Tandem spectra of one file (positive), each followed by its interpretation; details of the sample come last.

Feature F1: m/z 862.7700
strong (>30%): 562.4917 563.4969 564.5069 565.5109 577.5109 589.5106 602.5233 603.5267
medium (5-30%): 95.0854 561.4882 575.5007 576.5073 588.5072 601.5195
Small ions: 95.0854 C7H11+. Retention 1643 s.

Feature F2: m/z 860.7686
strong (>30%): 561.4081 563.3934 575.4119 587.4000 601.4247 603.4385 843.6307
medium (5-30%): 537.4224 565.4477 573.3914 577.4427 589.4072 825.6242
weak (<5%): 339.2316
Best ion formula, uncertain: C54H102NO6+. Some main peaks are unassigned, so the spectrum may be mixed. Retention 1650 s.

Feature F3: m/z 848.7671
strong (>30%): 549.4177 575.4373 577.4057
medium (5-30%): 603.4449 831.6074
Ion formula C53H102NO6+; adduct and structure open. This scan alone may not settle the call. Some main peaks are unassigned, so the spectrum may be mixed. Retention 1652 s.

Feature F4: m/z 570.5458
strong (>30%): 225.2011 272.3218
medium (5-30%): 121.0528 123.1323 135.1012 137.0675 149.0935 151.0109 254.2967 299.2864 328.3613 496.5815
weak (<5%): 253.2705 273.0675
Best ion formula, uncertain: C35H72NO4+. This scan alone may not settle the call. Some main peaks are unassigned, so the spectrum may be mixed. Retention 1654 s.

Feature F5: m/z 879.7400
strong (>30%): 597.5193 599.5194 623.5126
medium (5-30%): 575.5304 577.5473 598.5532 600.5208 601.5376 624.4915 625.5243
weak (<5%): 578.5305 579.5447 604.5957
Ion formula C55H100NaO6+; adduct and structure open. This scan alone may not settle the call. Retention 1658 s.

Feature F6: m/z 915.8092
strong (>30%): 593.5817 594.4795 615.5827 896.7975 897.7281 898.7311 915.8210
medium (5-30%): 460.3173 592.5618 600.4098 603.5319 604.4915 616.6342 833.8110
Best ion formula, uncertain: C57H107N2O6+. This ion alone may not settle the call. Retention 1658 s.

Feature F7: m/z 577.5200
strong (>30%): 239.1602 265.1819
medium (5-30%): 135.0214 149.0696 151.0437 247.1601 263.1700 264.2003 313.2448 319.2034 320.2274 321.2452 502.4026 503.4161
Ion formula C37H69O4+; adduct and structure open. This scan alone may not settle the call. Retention 1659 s.

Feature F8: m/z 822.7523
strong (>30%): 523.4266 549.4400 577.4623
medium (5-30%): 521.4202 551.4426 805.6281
Best ion formula, uncertain: C51H100NO6+. This scan alone may not settle the call. Some main peaks are unassigned, so the spectrum may be mixed. Retention 1660 s.

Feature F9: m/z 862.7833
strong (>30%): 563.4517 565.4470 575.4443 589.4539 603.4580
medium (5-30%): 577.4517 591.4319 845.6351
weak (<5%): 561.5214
Ion formula C54H104NO6+; adduct and structure open. This scan alone may not settle the call. Some main peaks are unassigned, so the spectrum may be mixed. Retention 1664 s.

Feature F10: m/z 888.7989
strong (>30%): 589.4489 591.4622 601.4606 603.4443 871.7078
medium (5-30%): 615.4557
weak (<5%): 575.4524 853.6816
Ion formula C56H106NO6+; adduct and structure open. This scan alone may not settle the call. Some main peaks are unassigned, so the spectrum may be mixed. Retention 1667 s.

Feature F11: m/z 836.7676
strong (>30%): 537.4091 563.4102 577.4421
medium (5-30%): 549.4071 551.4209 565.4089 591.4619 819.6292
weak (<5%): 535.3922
Ion formula C52H102NO6+; adduct and structure open. This scan alone may not settle the call. Some main peaks are unassigned, so the spectrum may be mixed. Retention 1671 s.

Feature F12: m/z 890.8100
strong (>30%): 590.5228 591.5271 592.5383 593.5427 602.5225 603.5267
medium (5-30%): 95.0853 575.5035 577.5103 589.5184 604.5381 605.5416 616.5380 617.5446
Best ion formula, uncertain: C56H106NO6+. The selected precursor is its M+2 isotope peak. Retention 1673 s.

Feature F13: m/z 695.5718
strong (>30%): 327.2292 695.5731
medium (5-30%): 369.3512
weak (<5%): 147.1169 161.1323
Probably CE 20:4, C47H76O2, as [M+Na]+. (p = 0.80). Retention 1678 s.
Assigned peaks: m/z 695.5731 C47H76NaO2+ precursor | m/z 369.3512 C27H45+ | m/z 327.2292 C20H32NaO2+ | m/z 161.1323 C12H17+ | m/z 147.1169 C11H15+

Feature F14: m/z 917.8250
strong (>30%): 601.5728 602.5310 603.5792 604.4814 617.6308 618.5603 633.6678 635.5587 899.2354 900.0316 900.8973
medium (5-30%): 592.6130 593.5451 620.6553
Best ion formula, uncertain: C57H109N2O6+. This scan alone may not settle the call. Retention 1683 s.

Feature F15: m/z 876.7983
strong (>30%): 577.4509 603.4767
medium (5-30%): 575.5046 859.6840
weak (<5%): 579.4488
Best ion formula, uncertain: C55H106NO6+. This scan alone may not settle the call. Some main peaks are unassigned, so the spectrum may be mixed. Retention 1686 s.

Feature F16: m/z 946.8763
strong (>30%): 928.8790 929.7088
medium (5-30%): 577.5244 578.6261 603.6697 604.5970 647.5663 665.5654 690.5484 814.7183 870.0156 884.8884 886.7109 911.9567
Ion formula C60H116NO6+; adduct and structure open. Retention 1687 s.

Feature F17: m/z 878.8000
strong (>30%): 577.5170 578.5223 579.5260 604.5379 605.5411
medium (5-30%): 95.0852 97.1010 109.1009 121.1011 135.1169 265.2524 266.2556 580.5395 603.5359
Small ions: 135.1169 C10H15+, 121.1011 C9H13+, 109.1009 C8H13+, 97.1010 C7H13+, 95.0852 C7H11+. Retention 1688 s.

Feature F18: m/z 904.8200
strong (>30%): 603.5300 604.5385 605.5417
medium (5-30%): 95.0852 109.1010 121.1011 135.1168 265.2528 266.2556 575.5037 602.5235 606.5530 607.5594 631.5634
Best ion formula, uncertain: C57H108NO6+. The selected precursor is its M+2 isotope peak. Retention 1688 s.

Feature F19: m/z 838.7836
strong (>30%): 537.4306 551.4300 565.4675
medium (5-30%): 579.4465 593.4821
Ion formula C52H104NO6+; adduct and structure open. Some main peaks are unassigned, so the spectrum may be mixed. Retention 1693 s.

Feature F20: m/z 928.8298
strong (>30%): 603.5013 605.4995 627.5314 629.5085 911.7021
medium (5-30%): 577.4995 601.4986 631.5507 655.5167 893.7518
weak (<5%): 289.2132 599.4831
Ion formula C59H110NO6+; adduct and structure open. Retention 1693 s.

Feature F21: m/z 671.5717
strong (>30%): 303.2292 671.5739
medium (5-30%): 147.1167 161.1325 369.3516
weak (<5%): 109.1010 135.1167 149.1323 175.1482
A weak lead: CE 18:2, C45H76O2, [M+Na]+. (p = 0.58). Retention 1695 s.
Assigned peaks: m/z 671.5739 C45H76NaO2+ precursor | m/z 369.3516 C27H45+ | m/z 303.2292 C18H32NaO2+ | m/z 161.1325 C12H17+ | m/z 147.1167 C11H15+ | m/z 135.1167 C10H15+

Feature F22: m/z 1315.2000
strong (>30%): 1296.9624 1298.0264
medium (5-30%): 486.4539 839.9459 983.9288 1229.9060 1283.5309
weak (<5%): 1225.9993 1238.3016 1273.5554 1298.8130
Ion formula C90H156NO4+; adduct and structure open. This ion alone may not settle the call. Some main peaks are unassigned, so the spectrum may be mixed. Retention 1699 s.

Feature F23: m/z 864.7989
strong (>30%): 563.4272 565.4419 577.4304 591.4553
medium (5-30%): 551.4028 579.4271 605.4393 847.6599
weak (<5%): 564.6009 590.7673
Ion formula C54H106NO6+; adduct and structure open. This scan alone may not settle the call. Some main peaks are unassigned, so the spectrum may be mixed. Retention 1699 s.

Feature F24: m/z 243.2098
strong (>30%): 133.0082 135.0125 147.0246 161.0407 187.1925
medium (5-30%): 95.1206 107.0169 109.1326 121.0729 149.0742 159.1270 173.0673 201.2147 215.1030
Ion formula C18H27+; adduct and structure open. This scan alone may not settle the call. Some main peaks are unassigned, so the spectrum may be mixed. Retention 1702 s.

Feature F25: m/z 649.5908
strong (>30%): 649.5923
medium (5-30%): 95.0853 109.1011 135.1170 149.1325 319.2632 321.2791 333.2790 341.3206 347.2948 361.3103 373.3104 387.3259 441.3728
Best ion formula, uncertain: C45H77O2+. (p = 0.77). Retention 1702 s.
Assigned peaks: m/z 649.5923 C45H77O2+ precursor | m/z 441.3728 C30H49O2+ | m/z 387.3259 C26H43O2+ | m/z 373.3104 C25H41O2+ | m/z 361.3103 C24H41O2+ | m/z 347.2948 C23H39O2+ | m/z 341.3206 C25H41+ | m/z 333.2790 C22H37O2+ | m/z 321.2791 C21H37O2+ | m/z 319.2632 C21H35O2+ | m/z 149.1325 C11H17+ | m/z 135.1170 C10H15+ | m/z 109.1011 C8H13+ | m/z 95.0853 C7H11+

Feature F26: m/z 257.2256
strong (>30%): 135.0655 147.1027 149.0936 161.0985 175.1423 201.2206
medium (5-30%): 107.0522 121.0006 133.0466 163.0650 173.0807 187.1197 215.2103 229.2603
Ion formula C19H29+; adduct and structure open. This scan alone may not settle the call. Some main peaks are unassigned, so the spectrum may be mixed. Retention 1703 s.

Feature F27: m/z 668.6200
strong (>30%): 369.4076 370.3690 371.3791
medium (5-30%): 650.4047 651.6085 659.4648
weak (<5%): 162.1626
Best ion formula, uncertain: C41H82NO5+. This scan alone may not settle the call. (p = 0.65). Retention 1707 s.
Assigned peaks: m/z 370.3690 C23H48NO2+ | m/z 369.4076 C25H53O+

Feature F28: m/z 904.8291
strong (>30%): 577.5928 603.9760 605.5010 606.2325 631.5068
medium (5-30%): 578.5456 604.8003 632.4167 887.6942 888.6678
Best ion formula, uncertain: C57H110NO6+. Some main peaks are unassigned, so the spectrum may be mixed. Retention 1708 s.

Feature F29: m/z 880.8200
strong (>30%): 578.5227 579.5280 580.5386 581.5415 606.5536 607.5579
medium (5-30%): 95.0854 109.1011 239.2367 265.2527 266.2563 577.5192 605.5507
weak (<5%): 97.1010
Ion formula C55H108NO6+; adduct and structure open. The selected precursor is its M+2 isotope peak. Retention 1711 s.

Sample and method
Sample origin: Homo sapiens
Instrument: LTQ Velos ETD
Sample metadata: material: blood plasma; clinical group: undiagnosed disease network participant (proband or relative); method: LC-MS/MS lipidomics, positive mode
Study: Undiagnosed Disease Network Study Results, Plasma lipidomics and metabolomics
